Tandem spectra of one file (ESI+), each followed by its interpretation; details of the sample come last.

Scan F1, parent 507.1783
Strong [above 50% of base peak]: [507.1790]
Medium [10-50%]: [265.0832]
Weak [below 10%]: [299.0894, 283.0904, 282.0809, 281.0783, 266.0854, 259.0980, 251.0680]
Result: Tentative composition C30H28NaO6+. Estimated probability 0.86. Elutes at 464 s.
Peak assignments: 251.0680: C14H12NaO3+; 265.0832: C15H14NaO3+; 281.0783: C15H14NaO4+; 299.0894: C15H16NaO5+; 507.1790: C30H28NaO6+ precursor

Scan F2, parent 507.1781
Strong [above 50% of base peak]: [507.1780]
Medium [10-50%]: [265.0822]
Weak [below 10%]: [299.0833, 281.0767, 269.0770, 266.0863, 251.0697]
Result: Tentative composition C30H28NaO6+. Estimated probability 0.59. Elutes at 465 s.
Peak assignments: 251.0697: C16H11O3+; 265.0822: C15H14NaO3+; 507.1780: C30H28NaO6+ precursor

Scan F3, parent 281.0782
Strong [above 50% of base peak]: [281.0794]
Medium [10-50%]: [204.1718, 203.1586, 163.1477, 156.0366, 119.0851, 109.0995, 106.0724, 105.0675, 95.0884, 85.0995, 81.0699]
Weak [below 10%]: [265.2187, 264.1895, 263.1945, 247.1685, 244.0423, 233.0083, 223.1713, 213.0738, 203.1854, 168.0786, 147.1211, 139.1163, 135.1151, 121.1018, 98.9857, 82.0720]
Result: Tentative composition C15H14NaO4+. Elutes at 466 s.

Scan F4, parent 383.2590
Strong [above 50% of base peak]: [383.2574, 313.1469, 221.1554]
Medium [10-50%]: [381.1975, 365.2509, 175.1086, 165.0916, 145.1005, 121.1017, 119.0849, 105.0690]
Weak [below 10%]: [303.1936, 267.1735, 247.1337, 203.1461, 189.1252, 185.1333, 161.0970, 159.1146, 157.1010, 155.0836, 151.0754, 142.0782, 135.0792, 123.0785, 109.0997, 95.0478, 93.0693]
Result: Tentative composition C25H35O3+. A better scan would help confirm this. Elutes at 469 s.

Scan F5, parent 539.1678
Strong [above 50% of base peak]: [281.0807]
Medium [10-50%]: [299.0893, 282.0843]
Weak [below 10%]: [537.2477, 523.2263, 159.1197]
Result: Ion formula C30H28NaO8+; adduct and structure open. A better scan would help confirm this. Estimated probability 0.95. Elutes at 470 s.
Peak assignments: 281.0807: C17H13O4+; 299.0893: C15H16NaO5+

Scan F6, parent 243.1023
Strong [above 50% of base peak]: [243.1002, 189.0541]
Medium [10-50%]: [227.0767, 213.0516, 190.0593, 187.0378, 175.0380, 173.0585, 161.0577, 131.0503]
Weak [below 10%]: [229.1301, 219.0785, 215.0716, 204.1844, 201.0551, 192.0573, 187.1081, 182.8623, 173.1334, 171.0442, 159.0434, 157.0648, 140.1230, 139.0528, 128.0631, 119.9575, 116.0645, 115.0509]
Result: Ion formula C15H15O3+; adduct and structure open. A better scan would help confirm this. Estimated probability 0.96. Elutes at 471 s.
Peak assignments: 157.0648: C11H9O+ loss of C4H6O2; 159.0434: C10H7O2+ loss of C5H8O; 171.0442: C11H7O2+ loss of C4H8O; 175.0380: C10H7O3+ loss of C5H8; 187.0378: C11H7O3+ loss of C4H8; 189.0541: C11H9O3+ loss of C4H6; 201.0551: C12H9O3+ loss of C3H6; 243.1002: C15H15O3+ precursor
Structure candidates, most likely first: Auraptenol, C=C(C)C(O)Cc1c(OC)ccc2ccc(=O)oc12 as [M+H-H2O]+, p=0.09; Meranzin, COc1ccc2ccc(=O)oc2c1CC(O)C(C)(C)O as [M+H-2H2O]+, p=0.04; something else, p=0.87

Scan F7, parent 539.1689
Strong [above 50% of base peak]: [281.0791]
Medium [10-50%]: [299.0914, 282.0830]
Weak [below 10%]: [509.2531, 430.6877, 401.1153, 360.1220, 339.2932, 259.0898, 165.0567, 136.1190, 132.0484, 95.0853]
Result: Tentative composition C30H28NaO8+. Estimated probability 0.83. Elutes at 471 s.
Peak assignments: 95.0853: C7H11+; 281.0791: C15H14NaO4+; 299.0914: C17H15O5+

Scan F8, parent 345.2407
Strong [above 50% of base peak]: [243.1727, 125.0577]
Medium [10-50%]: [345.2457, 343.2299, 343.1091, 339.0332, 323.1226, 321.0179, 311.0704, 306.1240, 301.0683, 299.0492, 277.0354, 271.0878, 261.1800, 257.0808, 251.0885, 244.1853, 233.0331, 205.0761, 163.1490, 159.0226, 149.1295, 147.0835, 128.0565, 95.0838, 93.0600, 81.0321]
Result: Ion formula C20H34NaO3+; adduct and structure open. A better scan would help confirm this. Much of the strong signal is not assigned to this ion. Elutes at 471 s.

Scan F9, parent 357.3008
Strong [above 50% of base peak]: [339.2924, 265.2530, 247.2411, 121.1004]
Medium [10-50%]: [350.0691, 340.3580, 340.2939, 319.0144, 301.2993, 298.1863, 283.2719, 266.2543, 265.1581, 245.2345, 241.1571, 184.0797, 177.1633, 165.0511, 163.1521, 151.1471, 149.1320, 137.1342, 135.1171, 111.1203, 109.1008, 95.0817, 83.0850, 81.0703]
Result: Ion formula C21H41O4+; adduct and structure open. Elutes at 472 s.

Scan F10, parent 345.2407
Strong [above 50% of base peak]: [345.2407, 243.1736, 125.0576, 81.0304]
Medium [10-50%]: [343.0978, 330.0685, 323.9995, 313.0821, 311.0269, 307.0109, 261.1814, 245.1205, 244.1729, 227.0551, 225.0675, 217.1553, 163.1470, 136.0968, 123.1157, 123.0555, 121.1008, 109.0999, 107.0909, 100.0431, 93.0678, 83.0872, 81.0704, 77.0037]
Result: Likely formula C20H34O3 ([M+Na]+, ion C20H34NaO3+). A better scan would help confirm this. Estimated probability 0.79. Elutes at 474 s.
Peak assignments: 81.0304: C3H6NaO+; 81.0704: C6H9+; 121.1008: C9H13+; 123.1157: C9H15+; 125.0576: C5H10NaO2+; 163.1470: C12H19+; 217.1553: C13H22NaO+; 243.1736: C17H23O+; 261.1814: C15H26NaO2+ loss of C5H8O; 345.2407: C20H34NaO3+ precursor
Structure candidates for C20H34O3 [M+Na]+, most likely first: CC(C)CC(=O)OC1CC2(C)OC(C)(C)C1CC1C(C)CCC12, p=0.09; CC1=CCC2(C)CCC(O)(C(C)C)C2C(OC(=O)CC(C)C)C1, p=0.04; CCC(C)C(=O)OC(C)(C)C12CC3CC(C1)C(C(C)(C)O)(C3)C2, p=0.03; something else, p=0.84

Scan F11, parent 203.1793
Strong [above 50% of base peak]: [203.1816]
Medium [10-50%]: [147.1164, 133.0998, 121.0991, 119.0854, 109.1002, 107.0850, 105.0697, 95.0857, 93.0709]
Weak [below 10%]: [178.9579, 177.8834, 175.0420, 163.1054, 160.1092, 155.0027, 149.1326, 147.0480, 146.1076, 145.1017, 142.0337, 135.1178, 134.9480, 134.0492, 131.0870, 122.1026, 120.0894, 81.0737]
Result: Neutral losses: C4H8 to 147.1164, C5H8 to 135.1178. Ranked ion formulas (unconfirmed): C15H23+ (score 0.60, explains 39%). If C15H23+: assigned ions: 149.1326 C11H17+, 147.1164 C11H15+, 145.1017 C11H13+, 119.0854 C9H11+, 109.1002 C8H13+, 107.0850 C8H11+, 105.0697 C8H9+, 95.0857 C7H11+. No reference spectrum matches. Elutes at 475 s.

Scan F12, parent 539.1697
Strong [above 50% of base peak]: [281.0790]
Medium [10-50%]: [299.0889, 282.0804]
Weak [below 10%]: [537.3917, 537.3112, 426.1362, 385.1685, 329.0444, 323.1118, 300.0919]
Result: Ion formula C30H28NaO8+; adduct and structure open. A better scan would help confirm this. Estimated probability 0.95. Elutes at 476 s.
Peak assignments: 281.0790: C15H14NaO4+; 299.0889: C15H16NaO5+; 323.1118: C16H19O7+

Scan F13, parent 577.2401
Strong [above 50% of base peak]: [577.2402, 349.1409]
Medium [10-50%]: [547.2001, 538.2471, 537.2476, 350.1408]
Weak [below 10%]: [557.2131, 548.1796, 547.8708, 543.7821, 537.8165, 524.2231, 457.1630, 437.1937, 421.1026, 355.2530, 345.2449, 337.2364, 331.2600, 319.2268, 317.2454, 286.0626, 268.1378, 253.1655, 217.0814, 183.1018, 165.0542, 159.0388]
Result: Tentative composition C31H38NaO9+. Estimated probability 0.59. Elutes at 477 s.
Peak assignments: 165.0542: C9H9O3+; 183.1018: C10H15O3+; 319.2268: C20H31O3+; 337.2364: C20H33O4+; 349.1409: C20H22NaO4+; 437.1937: C24H30NaO6+; 577.2402: C31H38NaO9+ precursor
Structure candidates for C31H38O9 [M+Na]+, most likely first: 7-Isovaleroylcycloseverinolide, CC(C)CC(=O)OC1C(O)C23C(=O)C=CC2(COC3(C)C)C2CCC3(C)C(c4ccoc4)OC(=O)C4OC43C12C, p=0.19; something else, p=0.81

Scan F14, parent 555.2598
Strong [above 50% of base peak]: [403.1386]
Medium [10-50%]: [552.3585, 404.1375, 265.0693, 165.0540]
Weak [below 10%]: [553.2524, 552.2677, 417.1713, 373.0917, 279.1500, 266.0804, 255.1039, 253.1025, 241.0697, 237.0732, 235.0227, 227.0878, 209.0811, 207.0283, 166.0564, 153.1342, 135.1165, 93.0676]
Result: Fragments with one fitting formula: 135.1165 C10H15+. Ranked ion formulas (unconfirmed): C32H35N4O5+ (score 0.16, explains 75%). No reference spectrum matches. Elutes at 478 s.

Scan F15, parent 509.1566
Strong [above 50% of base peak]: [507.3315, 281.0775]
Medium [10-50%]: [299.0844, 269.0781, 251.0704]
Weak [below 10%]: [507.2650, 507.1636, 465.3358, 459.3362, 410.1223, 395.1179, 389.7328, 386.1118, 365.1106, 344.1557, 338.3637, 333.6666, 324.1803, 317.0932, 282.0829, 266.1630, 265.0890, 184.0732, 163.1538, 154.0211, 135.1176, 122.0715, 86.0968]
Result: Fragments with one fitting formula: 122.0715 C6H8N3+, 86.0968 C5H12N+. No confident formula. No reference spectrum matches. Elutes at 479 s.

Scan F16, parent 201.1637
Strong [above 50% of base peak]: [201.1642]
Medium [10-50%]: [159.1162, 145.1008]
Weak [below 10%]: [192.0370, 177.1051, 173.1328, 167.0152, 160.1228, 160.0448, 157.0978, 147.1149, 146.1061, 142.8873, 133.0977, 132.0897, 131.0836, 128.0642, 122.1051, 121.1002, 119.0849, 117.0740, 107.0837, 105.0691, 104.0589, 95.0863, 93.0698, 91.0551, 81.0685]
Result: Ion formula C15H21+; adduct and structure open. Elutes at 481 s.

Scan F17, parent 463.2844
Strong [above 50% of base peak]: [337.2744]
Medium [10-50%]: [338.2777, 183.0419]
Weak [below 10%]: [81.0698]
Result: Tentatively CCCCCC=CCC=CCCCCCCCC(=O)OCC(O)COP(=O)(O)OCC or a related isomer (C23H43O7P, [M+H]+). Class: Glycerophospholipids. Estimated probability 0.52. Elutes at 482 s.
Peak assignments: 81.0698: C6H9+; 183.0419: C5H12O5P+; 337.2744: C21H37O3+
Structure candidates for C23H43O7P [M+H]+, most likely first: CCCCCC=CCC=CCCCCCCCC(=O)OCC(O)COP(=O)(O)OCC, p=0.41; CCCCCC=CCC=CCCCCCCCC(=O)OC(CO)COP(=O)(O)OCC (in silico), p=0.05; something else, p=0.54

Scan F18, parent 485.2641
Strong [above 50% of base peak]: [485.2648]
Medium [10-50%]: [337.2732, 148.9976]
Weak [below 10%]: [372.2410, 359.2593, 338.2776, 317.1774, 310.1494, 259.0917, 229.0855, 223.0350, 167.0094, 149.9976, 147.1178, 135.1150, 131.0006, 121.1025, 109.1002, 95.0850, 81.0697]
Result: Tentatively CCCCCC=CCC=CCCCCCCCC(=O)OCC(O)COP(=O)(O)OCC or a related isomer (C23H43O7P, [M+Na]+). Class: Glycerophospholipids. Estimated probability 0.50. Elutes at 482 s.
Peak assignments: 81.0697: C6H9+; 95.0850: C7H11+; 109.1002: C8H13+; 148.9976: C2H7NaO4P+; 223.0350: C5H13NaO6P+; 229.0855: C14H13O3+; 337.2732: C21H37O3+; 485.2648: C23H43NaO7P+ precursor
Structure candidates for C23H43O7P [M+Na]+, most likely first: CCCCCC=CCC=CCCCCCCCC(=O)OCC(O)COP(=O)(O)OCC, p=0.23; CCCCCC=CCC=CCCCCCCCC(=O)OCC(O)COP(=O)(OC)OC (in silico), p=0.09; something else, p=0.68

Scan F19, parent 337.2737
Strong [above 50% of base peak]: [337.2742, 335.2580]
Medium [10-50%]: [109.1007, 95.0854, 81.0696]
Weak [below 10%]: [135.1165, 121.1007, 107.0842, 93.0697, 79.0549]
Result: Ion formula C21H37O3+; adduct and structure open. Possibly formed in the source. Elutes at 483 s.

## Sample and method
Source: Citrus sinensis
MS platform: maXis 4G
Preparation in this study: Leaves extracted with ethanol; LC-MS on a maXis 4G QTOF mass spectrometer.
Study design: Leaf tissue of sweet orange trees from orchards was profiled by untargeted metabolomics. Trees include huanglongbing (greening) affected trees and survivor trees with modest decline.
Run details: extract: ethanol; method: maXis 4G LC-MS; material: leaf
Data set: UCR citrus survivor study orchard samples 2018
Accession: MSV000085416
